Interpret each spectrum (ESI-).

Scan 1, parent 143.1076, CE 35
143.1072: 247 C8H15O2- precursor; 86.8759: 32; 80.9163: 85; 72.9813: 37; 65.0768: 34; 59.0135: 999 C2H3O2- loss of C6H12;
53.9087: 33
-> Ion C8H15O2-, likely [M-H]- of C8H16O2; structure open. A better scan would help confirm this. It comes off at 18.8 min.
Ranked candidates for C8H16O2 [M-H]-: Hexyl acetate, CCCCCCOC(C)=O 0.23; none of these 0.77

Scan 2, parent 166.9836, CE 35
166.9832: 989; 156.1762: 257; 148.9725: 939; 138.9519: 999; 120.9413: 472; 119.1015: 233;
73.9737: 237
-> Mass differences fit H2O to 148.9725, C2H4 to 138.9519, C2H6O to 120.9413. Candidate ion formulas, none certain: C4H7O3S2- (score 0.70, explains 64%). The first would be C4H8O3S2 as [M-H]-. Under C4H7O3S2-: assigned ions: 148.9725 C4H5O2S2-, 138.9519 C2H3O3S2-, 120.9413 C2HO2S2-. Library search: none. It comes off at 18.8 min.

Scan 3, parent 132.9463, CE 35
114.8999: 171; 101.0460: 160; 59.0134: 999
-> Ion formula probably CH3Cl2O3-. Another ion of the same compound would help confirm this. Some main peaks are unassigned, so the spectrum may be mixed. It comes off at 18.8 min.

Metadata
Source: Vibrio cholerae
MS platform: Thermo Fusion Orbitrap
Material: bacterial cells
Strain: N16961 background
Method: hilic neg
Run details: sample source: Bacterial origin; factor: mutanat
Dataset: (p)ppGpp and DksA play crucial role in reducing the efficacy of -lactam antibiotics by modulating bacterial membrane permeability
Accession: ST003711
